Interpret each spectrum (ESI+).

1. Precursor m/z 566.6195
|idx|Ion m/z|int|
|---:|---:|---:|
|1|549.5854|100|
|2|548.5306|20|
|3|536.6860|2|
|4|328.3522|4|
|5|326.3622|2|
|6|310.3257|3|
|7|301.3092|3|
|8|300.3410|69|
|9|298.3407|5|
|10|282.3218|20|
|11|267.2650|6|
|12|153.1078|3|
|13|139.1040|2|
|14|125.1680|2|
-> Best ion formula, uncertain: C38H80NO+. A better scan would help confirm this. RT 68.3 min.

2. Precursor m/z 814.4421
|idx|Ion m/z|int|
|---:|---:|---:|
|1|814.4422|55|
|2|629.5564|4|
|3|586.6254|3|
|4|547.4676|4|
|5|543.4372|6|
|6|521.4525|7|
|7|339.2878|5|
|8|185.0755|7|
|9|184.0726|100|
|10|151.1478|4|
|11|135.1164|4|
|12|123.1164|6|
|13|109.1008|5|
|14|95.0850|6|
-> By mass alone: 123.1164 C9H15+, 95.0850 C7H11+. No confident formula. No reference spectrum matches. RT 68.3 min.

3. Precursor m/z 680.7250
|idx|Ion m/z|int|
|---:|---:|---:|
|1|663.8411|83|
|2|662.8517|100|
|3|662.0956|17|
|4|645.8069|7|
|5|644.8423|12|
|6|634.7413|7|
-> Likely inorganic or metal-containing ion. RT 68.2 min.

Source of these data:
Organism: Homo sapiens
Instrument: LTQ Orbitrap Velos
Material: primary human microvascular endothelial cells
Extract: MPLEx chloroform phase (lipids)
Treatment: icMERS-CoV infection
Method: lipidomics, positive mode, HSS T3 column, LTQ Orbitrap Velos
Time: 48 h
Project: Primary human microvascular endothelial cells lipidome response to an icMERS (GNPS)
